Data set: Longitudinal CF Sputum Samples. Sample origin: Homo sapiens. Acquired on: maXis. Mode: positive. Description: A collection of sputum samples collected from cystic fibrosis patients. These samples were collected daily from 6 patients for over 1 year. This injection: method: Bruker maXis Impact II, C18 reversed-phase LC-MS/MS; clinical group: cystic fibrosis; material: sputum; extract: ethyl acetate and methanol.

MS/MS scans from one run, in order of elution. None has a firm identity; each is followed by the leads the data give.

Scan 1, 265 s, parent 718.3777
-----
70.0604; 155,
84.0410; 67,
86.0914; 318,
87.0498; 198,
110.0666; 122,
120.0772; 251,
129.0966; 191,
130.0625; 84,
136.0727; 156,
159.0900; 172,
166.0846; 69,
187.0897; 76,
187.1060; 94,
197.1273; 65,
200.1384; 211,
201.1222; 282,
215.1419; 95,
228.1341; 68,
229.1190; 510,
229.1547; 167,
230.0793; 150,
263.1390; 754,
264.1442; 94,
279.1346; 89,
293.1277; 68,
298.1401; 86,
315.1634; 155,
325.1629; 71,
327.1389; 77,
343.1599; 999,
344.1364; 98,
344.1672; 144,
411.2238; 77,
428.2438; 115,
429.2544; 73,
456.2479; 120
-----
C34H52N7O10+; most likely C34H51N7O10 as [M+H]+. No structure assigned.

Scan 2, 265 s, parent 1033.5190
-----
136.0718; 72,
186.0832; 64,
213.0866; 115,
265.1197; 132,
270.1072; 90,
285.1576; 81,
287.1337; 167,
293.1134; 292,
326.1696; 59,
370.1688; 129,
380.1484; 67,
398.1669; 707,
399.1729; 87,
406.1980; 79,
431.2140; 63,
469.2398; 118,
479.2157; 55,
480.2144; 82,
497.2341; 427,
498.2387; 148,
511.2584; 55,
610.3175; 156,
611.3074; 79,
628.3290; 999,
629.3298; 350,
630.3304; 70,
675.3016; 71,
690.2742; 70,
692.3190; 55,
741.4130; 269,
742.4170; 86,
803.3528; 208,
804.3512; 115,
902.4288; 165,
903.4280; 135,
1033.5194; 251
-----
Ion formula probably C47H73N10O16+.

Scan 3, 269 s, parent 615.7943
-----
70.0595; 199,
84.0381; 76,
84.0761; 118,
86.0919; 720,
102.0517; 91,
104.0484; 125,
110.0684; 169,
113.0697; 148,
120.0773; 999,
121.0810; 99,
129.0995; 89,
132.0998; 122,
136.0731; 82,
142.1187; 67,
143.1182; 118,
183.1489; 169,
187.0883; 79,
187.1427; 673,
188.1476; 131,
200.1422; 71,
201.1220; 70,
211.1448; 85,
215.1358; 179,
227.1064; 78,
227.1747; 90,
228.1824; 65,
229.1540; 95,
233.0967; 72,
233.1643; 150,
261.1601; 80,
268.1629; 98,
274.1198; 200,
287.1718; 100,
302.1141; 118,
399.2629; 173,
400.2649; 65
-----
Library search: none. No confident formula. By mass alone: 143.1182 C7H15N2O+, 104.0484 C7H6N+.

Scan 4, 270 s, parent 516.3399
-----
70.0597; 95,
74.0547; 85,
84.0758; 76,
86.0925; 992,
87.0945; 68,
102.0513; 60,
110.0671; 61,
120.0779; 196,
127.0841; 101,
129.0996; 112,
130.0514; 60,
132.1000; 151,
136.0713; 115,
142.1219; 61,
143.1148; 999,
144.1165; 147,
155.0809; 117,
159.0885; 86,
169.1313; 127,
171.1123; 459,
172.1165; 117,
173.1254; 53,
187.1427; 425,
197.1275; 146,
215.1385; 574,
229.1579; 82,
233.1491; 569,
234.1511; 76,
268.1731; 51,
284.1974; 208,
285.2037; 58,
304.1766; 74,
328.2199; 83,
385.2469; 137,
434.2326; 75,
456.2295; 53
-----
Peaks explained: 385.2469 C23H33N2O3+, 233.1491 C10H21N2O4+, 215.1385 C10H19N2O3+, 197.1275 C10H17N2O2+, 187.1427 C9H19N2O2+, 171.1123 C8H15N2O2+. C24H46N5O7+; most likely C24H45N5O7 as [M+H]+. No structure assigned.

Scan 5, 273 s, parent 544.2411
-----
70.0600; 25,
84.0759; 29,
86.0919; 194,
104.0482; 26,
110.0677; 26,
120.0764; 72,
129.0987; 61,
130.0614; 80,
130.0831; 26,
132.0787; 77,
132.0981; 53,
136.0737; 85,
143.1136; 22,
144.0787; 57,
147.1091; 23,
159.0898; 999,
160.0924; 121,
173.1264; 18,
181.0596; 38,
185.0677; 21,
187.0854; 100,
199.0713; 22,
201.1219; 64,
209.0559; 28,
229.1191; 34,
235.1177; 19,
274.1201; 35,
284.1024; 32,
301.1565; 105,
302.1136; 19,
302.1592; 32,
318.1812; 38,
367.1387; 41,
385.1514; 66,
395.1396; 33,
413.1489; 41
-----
Ion formula probably C26H34N5O8+.

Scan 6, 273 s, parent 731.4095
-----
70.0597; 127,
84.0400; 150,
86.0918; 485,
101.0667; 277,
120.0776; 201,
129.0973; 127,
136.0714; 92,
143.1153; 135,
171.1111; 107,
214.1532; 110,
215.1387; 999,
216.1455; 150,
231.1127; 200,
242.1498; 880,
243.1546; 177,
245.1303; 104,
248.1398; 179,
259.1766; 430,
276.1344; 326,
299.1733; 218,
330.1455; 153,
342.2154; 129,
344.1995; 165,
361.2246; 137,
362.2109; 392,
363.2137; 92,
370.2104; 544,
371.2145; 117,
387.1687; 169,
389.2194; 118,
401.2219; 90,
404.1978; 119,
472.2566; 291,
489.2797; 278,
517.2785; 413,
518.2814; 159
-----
C35H55N8O9+; most likely C35H54N8O9 as [M+H]+. No structure assigned. Class: Polypeptides.

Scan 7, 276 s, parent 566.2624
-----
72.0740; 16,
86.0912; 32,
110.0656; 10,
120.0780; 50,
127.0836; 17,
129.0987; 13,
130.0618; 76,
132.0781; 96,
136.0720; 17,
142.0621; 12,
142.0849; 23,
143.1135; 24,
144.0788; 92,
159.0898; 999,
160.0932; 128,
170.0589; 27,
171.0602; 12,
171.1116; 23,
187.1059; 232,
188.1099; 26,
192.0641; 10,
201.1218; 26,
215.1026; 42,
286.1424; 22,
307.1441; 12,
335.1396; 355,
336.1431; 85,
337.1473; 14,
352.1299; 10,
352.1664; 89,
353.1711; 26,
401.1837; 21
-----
C29H36N5O7+; most likely C29H35N5O7 as [M+H]+. No structure assigned.

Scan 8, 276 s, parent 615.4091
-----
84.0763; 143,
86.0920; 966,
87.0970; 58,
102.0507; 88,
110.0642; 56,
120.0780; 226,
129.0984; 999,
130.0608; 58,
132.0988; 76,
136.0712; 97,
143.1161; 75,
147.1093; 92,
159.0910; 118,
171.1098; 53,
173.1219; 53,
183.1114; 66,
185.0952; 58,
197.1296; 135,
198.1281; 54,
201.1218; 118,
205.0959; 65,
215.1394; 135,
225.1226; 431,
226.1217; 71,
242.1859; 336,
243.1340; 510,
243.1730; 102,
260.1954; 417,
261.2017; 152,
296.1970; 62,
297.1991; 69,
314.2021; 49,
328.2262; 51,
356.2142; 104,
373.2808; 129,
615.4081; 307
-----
C29H55N6O8+; most likely C29H54N6O8 as [M+H]+. No structure assigned.

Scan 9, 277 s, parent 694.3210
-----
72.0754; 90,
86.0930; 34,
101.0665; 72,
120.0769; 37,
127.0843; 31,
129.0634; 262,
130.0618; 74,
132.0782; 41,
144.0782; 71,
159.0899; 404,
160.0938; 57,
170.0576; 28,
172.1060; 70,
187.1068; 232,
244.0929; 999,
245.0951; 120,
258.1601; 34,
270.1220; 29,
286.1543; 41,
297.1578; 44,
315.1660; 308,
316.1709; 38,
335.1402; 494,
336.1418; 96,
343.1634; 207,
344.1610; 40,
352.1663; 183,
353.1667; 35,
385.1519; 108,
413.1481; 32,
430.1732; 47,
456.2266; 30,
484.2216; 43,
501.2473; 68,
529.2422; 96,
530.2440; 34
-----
C34H44N7O9+; most likely C34H43N7O9 as [M+H]+. No structure assigned.

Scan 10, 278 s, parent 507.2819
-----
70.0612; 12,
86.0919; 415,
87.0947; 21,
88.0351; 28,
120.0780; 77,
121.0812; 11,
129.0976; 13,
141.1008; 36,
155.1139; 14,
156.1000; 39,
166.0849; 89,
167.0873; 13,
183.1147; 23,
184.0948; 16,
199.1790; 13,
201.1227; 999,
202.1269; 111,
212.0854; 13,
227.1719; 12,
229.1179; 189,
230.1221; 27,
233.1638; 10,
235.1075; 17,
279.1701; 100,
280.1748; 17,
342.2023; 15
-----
Fragments: 279.1701 C15H23N2O3+, 229.1179 C10H17N2O4+, 201.1227 C9H17N2O3+, 166.0849 C9H12NO2+. [M+H]+ of C25H38N4O7; a weak lead is CC(C)CC(NC(=O)C(NC(=O)C(N)CCC(=O)O)C(C)C)C(=O)NC(Cc1ccccc1)C(=O)O or something close to it.

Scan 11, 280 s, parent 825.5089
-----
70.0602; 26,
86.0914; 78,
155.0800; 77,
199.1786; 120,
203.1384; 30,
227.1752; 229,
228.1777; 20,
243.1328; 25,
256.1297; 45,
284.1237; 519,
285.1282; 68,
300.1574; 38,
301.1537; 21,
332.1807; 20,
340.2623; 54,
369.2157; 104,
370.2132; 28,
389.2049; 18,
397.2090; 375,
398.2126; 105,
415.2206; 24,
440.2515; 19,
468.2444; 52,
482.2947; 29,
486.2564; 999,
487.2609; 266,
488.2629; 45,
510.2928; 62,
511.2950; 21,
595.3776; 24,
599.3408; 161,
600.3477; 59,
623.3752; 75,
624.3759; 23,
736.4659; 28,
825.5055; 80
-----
Assigned ions: 600.3477 C29H50N3O10+, 510.2928 C24H40N5O7+, 369.2157 C22H29N2O3+, 340.2623 C23H34NO+, 227.1752 C12H23N2O2+. Ion formula probably C39H69N8O11+.

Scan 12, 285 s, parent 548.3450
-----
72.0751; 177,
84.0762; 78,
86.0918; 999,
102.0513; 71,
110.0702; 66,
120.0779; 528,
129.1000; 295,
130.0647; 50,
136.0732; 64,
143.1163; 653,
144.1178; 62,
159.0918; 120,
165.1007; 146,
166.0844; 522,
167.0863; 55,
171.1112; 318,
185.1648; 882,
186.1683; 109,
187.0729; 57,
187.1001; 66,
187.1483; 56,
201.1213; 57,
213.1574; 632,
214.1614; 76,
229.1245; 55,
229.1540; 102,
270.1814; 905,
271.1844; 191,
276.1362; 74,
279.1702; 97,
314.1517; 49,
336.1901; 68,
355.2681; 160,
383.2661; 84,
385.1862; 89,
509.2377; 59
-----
C28H46N5O6+; most likely C28H45N5O6 as [M+H]+. No structure assigned.

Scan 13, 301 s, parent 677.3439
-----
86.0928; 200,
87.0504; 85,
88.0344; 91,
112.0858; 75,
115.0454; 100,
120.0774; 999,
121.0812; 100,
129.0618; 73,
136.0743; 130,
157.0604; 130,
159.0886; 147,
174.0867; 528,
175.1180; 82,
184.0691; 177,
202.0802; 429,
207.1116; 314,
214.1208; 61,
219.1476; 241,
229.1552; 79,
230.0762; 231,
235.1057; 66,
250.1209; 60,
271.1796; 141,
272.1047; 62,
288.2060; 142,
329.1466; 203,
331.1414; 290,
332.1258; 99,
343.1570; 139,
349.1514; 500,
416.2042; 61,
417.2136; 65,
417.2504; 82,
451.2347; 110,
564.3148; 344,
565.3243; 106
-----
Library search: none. No confident formula. By mass alone: 157.0604 C6H9N2O3+, 112.0858 C5H10N3+.

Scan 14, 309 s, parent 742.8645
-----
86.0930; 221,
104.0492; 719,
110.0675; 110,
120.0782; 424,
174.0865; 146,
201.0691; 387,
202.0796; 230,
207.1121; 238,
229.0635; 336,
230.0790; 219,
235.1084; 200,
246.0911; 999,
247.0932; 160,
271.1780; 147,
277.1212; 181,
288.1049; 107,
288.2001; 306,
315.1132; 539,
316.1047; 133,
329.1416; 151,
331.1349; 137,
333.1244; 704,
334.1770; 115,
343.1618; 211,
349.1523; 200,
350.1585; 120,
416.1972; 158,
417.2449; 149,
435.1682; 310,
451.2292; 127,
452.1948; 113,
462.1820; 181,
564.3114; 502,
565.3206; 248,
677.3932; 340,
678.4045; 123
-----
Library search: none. No confident formula. By mass alone: 174.0865 C6H12N3O3+, 104.0492 C7H6N+.

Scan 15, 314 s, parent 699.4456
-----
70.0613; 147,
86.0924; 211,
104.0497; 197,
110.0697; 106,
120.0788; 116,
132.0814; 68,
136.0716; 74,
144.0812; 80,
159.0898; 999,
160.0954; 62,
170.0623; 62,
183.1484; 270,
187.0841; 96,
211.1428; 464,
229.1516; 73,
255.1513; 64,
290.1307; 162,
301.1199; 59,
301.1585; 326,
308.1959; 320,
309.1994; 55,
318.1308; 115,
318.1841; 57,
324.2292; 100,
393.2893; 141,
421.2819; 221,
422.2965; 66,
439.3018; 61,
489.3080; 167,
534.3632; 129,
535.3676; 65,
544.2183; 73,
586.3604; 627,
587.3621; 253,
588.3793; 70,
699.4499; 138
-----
Ion formula probably C37H59N6O7+.

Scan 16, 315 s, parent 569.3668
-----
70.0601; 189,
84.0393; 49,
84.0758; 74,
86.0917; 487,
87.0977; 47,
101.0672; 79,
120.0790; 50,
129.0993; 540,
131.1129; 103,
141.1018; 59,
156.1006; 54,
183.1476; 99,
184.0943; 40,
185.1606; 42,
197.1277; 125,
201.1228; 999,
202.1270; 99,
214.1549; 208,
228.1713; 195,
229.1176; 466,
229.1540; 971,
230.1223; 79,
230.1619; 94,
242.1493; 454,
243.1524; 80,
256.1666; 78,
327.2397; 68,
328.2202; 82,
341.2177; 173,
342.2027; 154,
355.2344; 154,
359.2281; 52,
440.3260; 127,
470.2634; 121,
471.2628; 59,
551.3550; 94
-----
C27H49N6O7+; most likely C27H48N6O7 as [M+H]+. No structure assigned.
